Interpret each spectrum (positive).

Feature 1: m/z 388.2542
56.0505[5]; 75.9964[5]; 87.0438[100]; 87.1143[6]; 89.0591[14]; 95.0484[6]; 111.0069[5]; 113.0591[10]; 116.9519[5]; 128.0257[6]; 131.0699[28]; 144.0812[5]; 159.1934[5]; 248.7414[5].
Tentatively Octaethylene glycol, OCCOCCOCCOCCOCCOCCOCCOCCO or a related isomer (C16H34O9, [M+NH4]+). RT = 239 s.
Fragment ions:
87.0438 C4H7O2+
89.0591 C4H9O2+
95.0484 C6H7O+
111.0069 C5H3O3+
113.0591 C6H9O2+
131.0699 C6H11O3+
Ranked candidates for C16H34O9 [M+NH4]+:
Octaethylene glycol, OCCOCCOCCOCCOCCOCCOCCOCCO: 0.35
not listed: 0.65

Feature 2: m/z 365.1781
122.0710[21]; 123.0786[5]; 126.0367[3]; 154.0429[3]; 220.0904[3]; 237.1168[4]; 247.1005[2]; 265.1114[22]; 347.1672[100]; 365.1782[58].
Losses from the precursor: H2O to 347.1672. By mass alone: 122.0710 C6H8N3+. RT = 243 s

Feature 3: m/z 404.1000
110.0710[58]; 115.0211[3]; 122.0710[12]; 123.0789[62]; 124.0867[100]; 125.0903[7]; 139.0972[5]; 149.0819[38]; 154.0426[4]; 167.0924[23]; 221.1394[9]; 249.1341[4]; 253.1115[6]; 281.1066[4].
By mass alone: 167.0924 C7H11N4O+, 149.0819 C7H9N4+, 139.0972 C6H11N4+, 124.0867 C6H10N3+, 122.0710 C6H8N3+, 110.0710 C5H8N3+. RT = 257 s

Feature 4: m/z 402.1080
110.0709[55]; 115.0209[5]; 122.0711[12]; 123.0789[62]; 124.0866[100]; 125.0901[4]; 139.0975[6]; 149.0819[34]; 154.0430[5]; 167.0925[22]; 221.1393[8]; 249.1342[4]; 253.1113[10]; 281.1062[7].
Formula candidates: C14H20N5O7S+, score 0.10. By mass alone: 167.0925 C7H11N4O+, 149.0819 C7H9N4+, 139.0975 C6H11N4+, 124.0866 C6H10N3+, 122.0711 C6H8N3+, 110.0709 C5H8N3+. RT = 263 s

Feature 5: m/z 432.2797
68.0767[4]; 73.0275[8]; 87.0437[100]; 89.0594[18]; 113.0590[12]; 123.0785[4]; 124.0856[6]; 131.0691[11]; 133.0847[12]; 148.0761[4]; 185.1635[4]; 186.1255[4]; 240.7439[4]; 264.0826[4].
Tentative composition C18H42NO10+. A better scan would help confirm this. RT = 283 s.
Fragment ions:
73.0275 C3H5O2+
87.0437 C4H7O2+
89.0594 C4H9O2+
113.0590 C6H9O2+
131.0691 C6H11O3+
133.0847 C6H13O3+
148.0761 C9H10NO+

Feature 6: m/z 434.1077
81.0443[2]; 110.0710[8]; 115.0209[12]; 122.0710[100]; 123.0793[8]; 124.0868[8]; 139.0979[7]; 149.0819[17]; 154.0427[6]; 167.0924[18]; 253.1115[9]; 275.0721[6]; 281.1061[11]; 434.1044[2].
By mass alone: 167.0924 C7H11N4O+, 149.0819 C7H9N4+, 124.0868 C6H10N3+, 122.0710 C6H8N3+, 110.0710 C5H8N3+. RT = 286 s

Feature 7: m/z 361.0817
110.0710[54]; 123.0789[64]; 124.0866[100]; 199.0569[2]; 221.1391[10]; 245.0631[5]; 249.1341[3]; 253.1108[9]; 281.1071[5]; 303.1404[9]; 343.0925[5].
By mass alone: 124.0866 C6H10N3+, 110.0710 C5H8N3+. RT = 289 s

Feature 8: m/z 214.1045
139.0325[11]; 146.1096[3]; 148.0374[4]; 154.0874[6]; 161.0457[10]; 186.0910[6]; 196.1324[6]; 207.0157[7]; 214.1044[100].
Tentative composition C8H17NNaO4+. Another ion of the same compound would help confirm this. RT = 289 s

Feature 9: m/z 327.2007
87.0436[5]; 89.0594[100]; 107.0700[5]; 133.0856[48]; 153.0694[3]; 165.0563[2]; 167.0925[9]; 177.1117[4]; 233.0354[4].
Likely heptaethylene glycol, OCCOCCOCCOCCOCCOCCOCCO (C14H30O8, [M+H]+). Likely class: Organooxygen compounds. RT = 293 s.
Fragment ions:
87.0436 C4H7O2+
89.0594 C4H9O2+ (piece *CCOCCO)
107.0700 C4H11O3+ (piece *OCCOCCO)
133.0856 C6H13O3+ (piece *CCOCCOCCO)
Ranked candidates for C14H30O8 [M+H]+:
heptaethylene glycol, OCCOCCOCCOCCOCCOCCOCCO: 0.75
not listed: 0.25

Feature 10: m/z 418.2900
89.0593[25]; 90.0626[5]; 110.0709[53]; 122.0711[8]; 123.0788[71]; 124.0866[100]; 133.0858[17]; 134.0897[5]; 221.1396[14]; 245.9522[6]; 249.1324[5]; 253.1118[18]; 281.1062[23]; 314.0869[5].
Formula candidates: C20H40N3O6+, score 0.21. By mass alone: 133.0858 C6H13O3+, 124.0866 C6H10N3+, 122.0711 C6H8N3+, 110.0709 C5H8N3+, 89.0593 C4H9O2+. RT = 300 s

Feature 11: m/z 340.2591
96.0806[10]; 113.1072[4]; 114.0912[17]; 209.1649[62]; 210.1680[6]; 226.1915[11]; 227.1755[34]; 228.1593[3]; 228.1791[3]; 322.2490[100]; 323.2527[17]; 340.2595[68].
Likely O=C1CCCCCNC(=O)CCCCCNC(=O)CCCCCN1 (C18H33N3O3, [M+H]+). Likely class: Lactams. RT = 314 s.
Fragment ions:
96.0806 C6H10N+
113.1072 C6H13N2+
114.0912 C6H12NO+
209.1649 C12H21N2O+
226.1915 C12H24N3O+
227.1755 C12H23N2O2+
322.2490 C18H32N3O2+ (H2O lost)
340.2595 precursor
Ranked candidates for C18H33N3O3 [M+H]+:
O=C1CCCCCNC(=O)CCCCCNC(=O)CCCCCN1: 0.75
not listed: 0.25

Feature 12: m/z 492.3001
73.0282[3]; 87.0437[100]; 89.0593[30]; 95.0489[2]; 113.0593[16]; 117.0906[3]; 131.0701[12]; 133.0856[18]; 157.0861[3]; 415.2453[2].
Tentatively OCCOCCOCCOCCOCCOOCCOCCOCCOCCOCCO or a related isomer (C20H42O12, [M+NH4]+). RT = 342 s.
Fragment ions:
87.0437 C4H7O2+
89.0593 C4H9O2+
113.0593 C6H9O2+
131.0701 C6H11O3+
133.0856 C6H13O3+
Ranked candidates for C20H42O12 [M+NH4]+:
OCCOCCOCCOCCOCCOOCCOCCOCCOCCOCCO: 0.20
not listed: 0.80

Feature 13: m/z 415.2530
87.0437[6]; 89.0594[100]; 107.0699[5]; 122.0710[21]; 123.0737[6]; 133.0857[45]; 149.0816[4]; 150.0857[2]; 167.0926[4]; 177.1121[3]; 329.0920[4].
Likely Nonaethylene glycol, OCCOCCOCCOCCOCCOCCOCCOCCOCCO (C18H38O10, [M+H]+). Likely class: Organooxygen compounds. A better scan would help confirm this. RT = 344 s.
Fragment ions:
87.0437 C4H7O2+
89.0594 C4H9O2+ (piece *CCOCCO)
107.0699 C4H11O3+ (piece *OCCOCCO)
133.0857 C6H13O3+ (piece *CCOCCOCCO)
Ranked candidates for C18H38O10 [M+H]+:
Nonaethylene glycol, OCCOCCOCCOCCOCCOCCOCCOCCOCCO: 0.71
not listed: 0.29

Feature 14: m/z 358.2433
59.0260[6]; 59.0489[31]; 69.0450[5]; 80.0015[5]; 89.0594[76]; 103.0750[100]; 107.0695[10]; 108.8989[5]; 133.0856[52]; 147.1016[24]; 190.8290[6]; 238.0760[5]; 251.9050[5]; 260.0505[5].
By mass alone: 147.1016 C7H15O3+, 133.0856 C6H13O3+, 107.0695 C4H11O3+, 103.0750 C5H11O2+, 89.0594 C4H9O2+, 59.0489 C3H7O+. RT = 347 s

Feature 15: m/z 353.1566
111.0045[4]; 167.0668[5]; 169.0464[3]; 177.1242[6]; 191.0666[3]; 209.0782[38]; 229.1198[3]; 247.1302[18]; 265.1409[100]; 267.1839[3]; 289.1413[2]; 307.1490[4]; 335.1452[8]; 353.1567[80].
Formula candidates: C16H26NaO7+, score 0.65. The first would be C16H26O7 as [M+Na]+. Under C16H26NaO7+: fragments: 335.1452 C16H24NaO6+, 265.1409 C13H22NaO4+, 247.1302 C13H20NaO3+, 209.0782 C9H14NaO4+, 177.1242 C10H18NaO+, 167.0668 C7H12NaO3+, 111.0045 C3H4NaO3+. RT = 351 s

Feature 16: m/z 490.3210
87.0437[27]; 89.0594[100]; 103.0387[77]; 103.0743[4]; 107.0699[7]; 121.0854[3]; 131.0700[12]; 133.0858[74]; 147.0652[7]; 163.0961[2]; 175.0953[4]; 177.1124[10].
[M+NH4]+ of C21H44O11; best candidate, uncertain: COCCOCCOCCOCCOCCOCCOCCOCCOCCOCCO. RT = 368 s.
Fragment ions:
87.0437 C4H7O2+
89.0594 C4H9O2+
103.0387 C4H7O3+
103.0743 C5H11O2+
107.0699 C4H11O3+
131.0700 C6H11O3+
133.0858 C6H13O3+
147.0652 C6H11O4+
175.0953 C8H15O4+
177.1124 C8H17O4+
Ranked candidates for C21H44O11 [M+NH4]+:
COCCOCCOCCOCCOCCOCCOCCOCCOCCOCCO: 0.52
not listed: 0.48

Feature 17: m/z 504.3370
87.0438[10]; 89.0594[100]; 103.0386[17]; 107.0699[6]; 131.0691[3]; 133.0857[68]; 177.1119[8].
C22H50NO11+; most likely C22H46O11 as [M+NH4]+. No structure assigned. RT = 370 s.
Fragment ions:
87.0438 C4H7O2+
89.0594 C4H9O2+
103.0386 C4H7O3+
107.0699 C4H11O3+
133.0857 C6H13O3+
177.1119 C8H17O4+
Ranked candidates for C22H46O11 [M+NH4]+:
CCOCCOCCOCCOCCOCCOCCOCCOCCOCCOCCO: 0.10
OCCOCCOCCOCCOCCCCOCCOCCOCCOCCOCCO: 0.07
not listed: 0.83

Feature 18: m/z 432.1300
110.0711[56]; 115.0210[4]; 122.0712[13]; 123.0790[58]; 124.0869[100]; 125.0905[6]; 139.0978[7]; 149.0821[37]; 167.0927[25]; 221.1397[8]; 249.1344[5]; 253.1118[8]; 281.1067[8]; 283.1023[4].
By mass alone: 149.0821 C7H9N4+, 139.0978 C6H11N4+, 124.0869 C6H10N3+, 122.0712 C6H8N3+, 110.0711 C5H8N3+. RT = 387 s

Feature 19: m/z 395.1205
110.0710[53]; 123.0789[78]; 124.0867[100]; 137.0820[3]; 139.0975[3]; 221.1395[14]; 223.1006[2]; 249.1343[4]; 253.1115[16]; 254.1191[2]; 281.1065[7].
Formula candidates: C17H23N4O3S2+, score 0.58. The first would be C17H22N4O3S2 as [M+H]+. Under C17H23N4O3S2+: fragment formulas: 281.1065 C12H17N4O2S+, 253.1115 C11H17N4OS+, 249.1343 C12H17N4O2+, 124.0867 C6H10N3+, 110.0710 C5H8N3+. RT = 395 s

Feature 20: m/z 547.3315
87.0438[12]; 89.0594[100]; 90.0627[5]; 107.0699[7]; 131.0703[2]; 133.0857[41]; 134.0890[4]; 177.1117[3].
Likely dodecaethylene glycol, OCCOCCOCCOCCOCCOCCOCCOCCOCCOCCOCCOCCO (C24H50O13, [M+H]+). Likely class: Organooxygen compounds. RT = 404 s.
Fragment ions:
87.0438 C4H7O2+
89.0594 C4H9O2+ (piece *CCOCCO)
107.0699 C4H11O3+ (piece *OCCOCCO)
133.0857 C6H13O3+ (piece *CCOCCOCCO)
Ranked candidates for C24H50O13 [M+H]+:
dodecaethylene glycol, OCCOCCOCCOCCOCCOCCOCCOCCOCCOCCOCCOCCO: 0.84
not listed: 0.16

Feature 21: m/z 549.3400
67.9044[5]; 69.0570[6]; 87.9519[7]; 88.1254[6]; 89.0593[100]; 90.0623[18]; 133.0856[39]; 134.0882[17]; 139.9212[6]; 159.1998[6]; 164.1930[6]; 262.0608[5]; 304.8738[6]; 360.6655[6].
By mass alone: 133.0856 C6H13O3+, 89.0593 C4H9O2+. RT = 405 s

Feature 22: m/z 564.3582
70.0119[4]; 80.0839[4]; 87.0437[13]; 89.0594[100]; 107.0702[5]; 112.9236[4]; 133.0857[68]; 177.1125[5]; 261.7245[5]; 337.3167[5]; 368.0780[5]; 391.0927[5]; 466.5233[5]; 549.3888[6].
[M+NH4]+ of C24H50O13; best candidate, uncertain: dodecaethylene glycol, OCCOCCOCCOCCOCCOCCOCCOCCOCCOCCOCCOCCO. A better scan would help confirm this. RT = 412 s.
Fragment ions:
87.0437 C4H7O2+
89.0594 C4H9O2+
107.0702 C4H11O3+
133.0857 C6H13O3+
177.1125 C8H17O4+
Ranked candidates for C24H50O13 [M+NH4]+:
dodecaethylene glycol, OCCOCCOCCOCCOCCOCCOCCOCCOCCOCCOCCOCCO: 0.53
not listed: 0.47

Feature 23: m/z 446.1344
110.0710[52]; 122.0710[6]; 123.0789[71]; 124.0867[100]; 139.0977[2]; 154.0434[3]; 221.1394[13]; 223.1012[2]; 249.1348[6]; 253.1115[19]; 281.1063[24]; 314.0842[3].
By mass alone: 124.0867 C6H10N3+, 122.0710 C6H8N3+, 110.0710 C5H8N3+. RT = 418 s

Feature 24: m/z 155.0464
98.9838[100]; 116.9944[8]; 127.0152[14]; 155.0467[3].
Likely Diethyl hydrogen phosphate, CCOP(=O)(O)OCC (C4H11O4P, [M+H]+). Likely class: Organic phosphoric acids and derivatives. RT = 458 s.
Fragment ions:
98.9838 H4O4P+ (C4H8 lost)
127.0152 C2H8O4P+ (C2H4 lost)
155.0467 precursor
Ranked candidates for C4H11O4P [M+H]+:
Diethyl hydrogen phosphate, CCOP(=O)(O)OCC: 0.89
not listed: 0.11

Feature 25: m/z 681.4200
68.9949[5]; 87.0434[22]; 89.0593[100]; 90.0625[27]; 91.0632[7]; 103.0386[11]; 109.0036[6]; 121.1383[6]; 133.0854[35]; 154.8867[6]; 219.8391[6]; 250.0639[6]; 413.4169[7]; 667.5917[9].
By mass alone: 133.0854 C6H13O3+, 103.0386 C4H7O3+, 89.0593 C4H9O2+, 87.0434 C4H7O2+. RT = 467 s

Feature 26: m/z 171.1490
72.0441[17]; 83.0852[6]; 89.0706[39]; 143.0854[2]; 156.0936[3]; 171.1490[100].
C9H19N2O+; most likely C9H18N2O as [M+H]+. No structure assigned. RT = 475 s.
Fragment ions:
72.0441 C3H6NO+ (C6H13N lost)
83.0852 C6H11+ (C3H8N2O lost)
89.0706 C3H9N2O+ (C6H10 lost)
171.1490 precursor
Ranked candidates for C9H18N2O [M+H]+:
3-Cyclohexyl-1,1-dimethylurea, CN(C)C(=O)NC1CCCCC1: 0.28
not listed: 0.72

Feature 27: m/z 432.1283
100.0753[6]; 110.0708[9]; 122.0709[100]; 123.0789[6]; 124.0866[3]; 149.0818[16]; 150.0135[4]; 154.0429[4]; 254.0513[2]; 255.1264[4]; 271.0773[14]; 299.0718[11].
By mass alone: 149.0818 C7H9N4+, 122.0709 C6H8N3+, 110.0708 C5H8N3+, 100.0753 C5H10NO+. RT = 487 s

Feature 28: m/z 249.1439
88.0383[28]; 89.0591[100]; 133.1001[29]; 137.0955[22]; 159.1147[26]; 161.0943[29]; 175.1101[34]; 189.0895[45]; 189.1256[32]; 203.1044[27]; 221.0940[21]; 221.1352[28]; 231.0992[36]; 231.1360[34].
By mass alone: 137.0955 C9H13O+, 89.0591 C4H9O2+. RT = 489 s

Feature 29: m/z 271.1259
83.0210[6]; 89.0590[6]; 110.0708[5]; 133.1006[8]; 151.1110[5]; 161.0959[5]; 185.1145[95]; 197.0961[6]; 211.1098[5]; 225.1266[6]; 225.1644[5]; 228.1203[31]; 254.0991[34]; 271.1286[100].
Formula candidates: C10H20N2NaO5+, score 0.35. Losses from the precursor: NH3 to 254.0991, HNCO to 228.1203. By mass alone: 133.1006 C10H13+, 89.0590 C4H9O2+. RT = 489 s

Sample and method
Source given for the study: environmental samples
MS platform: Q Exactive
Preparation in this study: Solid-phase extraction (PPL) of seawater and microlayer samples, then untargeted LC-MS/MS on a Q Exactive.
Run details: setting: seaspray mesocosm; material: sea surface microlayer; extract: solid-phase extraction (PPL)
Data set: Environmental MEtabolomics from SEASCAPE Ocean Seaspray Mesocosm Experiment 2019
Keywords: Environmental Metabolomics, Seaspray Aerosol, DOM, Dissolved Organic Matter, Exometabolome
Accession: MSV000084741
